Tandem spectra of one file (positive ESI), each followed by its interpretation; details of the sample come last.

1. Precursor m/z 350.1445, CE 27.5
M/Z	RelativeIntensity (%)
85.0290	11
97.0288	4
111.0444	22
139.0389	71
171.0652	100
[M+NH4]+ of C14H20O9; a weak lead is COc1ccc(O)c(OC2OC(CO)C(O)C(O)C2O)c1OC or something close to it. Likely class: Organooxygen compounds. Estimated probability 0.51.
Structure candidates for C14H20O9 [M+NH4]+, most likely first: Koaburaside, COc1cc(OC2OC(CO)C(O)C(O)C2O)cc(OC)c1O: 23% | Leonuriside A, COc1cc(O)cc(OC)c1OC1OC(CO)C(O)C(O)C1O: 10% | COc1ccc(O)c(OC2OC(CO)C(O)C(O)C2O)c1OC: 5% | none of these: 62%

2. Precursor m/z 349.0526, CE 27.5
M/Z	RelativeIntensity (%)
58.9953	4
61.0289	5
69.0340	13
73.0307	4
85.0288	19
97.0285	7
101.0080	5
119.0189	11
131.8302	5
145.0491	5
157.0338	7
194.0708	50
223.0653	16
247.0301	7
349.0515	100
Low-mass fragments fit 97.0285 C5H5O2+, 85.0288 C4H5O2+, 69.0340 C4H5O+.

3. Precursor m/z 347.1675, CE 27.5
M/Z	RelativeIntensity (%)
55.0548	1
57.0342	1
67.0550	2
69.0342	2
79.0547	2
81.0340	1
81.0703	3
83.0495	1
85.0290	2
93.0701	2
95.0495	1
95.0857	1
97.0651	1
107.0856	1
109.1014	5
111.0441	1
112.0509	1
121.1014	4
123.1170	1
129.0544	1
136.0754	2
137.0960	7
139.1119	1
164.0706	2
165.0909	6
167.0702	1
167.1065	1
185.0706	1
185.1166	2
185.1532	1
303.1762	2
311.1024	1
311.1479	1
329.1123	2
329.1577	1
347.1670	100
Mass differences fit H2O to 329.1577, 2 H2O to 311.1479. Low-mass fragments fit 137.0960 C9H13O+, 121.1014 C9H13+, 109.1014 C8H13+. Ranked ion formulas (unconfirmed): C12H23N6O6+ (82% of fragment height).

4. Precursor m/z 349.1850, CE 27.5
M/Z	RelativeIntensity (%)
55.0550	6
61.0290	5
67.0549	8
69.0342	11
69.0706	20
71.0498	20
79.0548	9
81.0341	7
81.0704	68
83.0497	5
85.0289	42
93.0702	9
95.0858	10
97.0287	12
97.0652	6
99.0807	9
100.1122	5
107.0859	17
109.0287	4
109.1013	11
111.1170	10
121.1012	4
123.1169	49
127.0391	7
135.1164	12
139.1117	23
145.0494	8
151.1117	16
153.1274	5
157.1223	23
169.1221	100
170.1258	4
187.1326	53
Mass differences fit C6H10O5 to 187.1326, C6H12O6 to 169.1221. C16H29O8+; most likely C16H28O8 as [M+H]+. No structure assigned. Estimated probability 0.75.

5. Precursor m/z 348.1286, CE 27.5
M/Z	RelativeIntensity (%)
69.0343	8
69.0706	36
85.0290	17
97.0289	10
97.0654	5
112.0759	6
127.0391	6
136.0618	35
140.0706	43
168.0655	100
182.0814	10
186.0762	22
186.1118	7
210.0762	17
Mass differences fit C6H10O5 to 186.0762, C6H12O6 to 168.0655. C14H22NO9+; most likely C14H21NO9 as [M+H]+. No structure assigned. Estimated probability 0.85.

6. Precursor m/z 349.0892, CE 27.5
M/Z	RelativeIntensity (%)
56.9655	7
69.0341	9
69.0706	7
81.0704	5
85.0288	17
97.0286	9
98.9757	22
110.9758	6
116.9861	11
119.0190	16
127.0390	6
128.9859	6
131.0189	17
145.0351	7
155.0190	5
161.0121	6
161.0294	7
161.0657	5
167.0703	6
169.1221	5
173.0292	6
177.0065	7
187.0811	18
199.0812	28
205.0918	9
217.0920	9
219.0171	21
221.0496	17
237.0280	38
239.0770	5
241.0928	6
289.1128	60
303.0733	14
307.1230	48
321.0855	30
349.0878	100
Low-mass fragments fit 97.0286 C5H5O2+, 85.0288 C4H5O2+, 69.0341 C4H5O+.

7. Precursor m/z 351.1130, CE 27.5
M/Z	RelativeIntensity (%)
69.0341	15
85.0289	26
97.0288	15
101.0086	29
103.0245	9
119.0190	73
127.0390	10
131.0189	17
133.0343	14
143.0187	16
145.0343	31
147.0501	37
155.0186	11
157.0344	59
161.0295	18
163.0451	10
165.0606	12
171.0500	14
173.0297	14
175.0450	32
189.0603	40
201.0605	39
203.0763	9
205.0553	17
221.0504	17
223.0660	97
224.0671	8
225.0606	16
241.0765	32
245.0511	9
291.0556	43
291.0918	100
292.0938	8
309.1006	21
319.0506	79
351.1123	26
Mass differences fit C2H4O2 to 291.0918, C6H10O4 to 205.0553, C6H10O5 to 189.0603, C6H12O6 to 171.0500. Low-mass fragments fit 97.0288 C5H5O2+, 85.0289 C4H5O2+, 69.0341 C4H5O+.

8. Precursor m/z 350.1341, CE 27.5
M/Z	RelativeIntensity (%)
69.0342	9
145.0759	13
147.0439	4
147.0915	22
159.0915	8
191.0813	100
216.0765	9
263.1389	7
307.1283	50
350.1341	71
Mass differences fit HNCO to 307.1283. Fragment formulas: 307.1283 C15H19N2O5+, 191.0813 C10H11N2O2+, 147.0915 C9H11N2+, 145.0759 C9H9N2+. C16H20N3O6+; most likely C16H19N3O6 as [M+H]+. No structure assigned. Estimated probability 0.75.
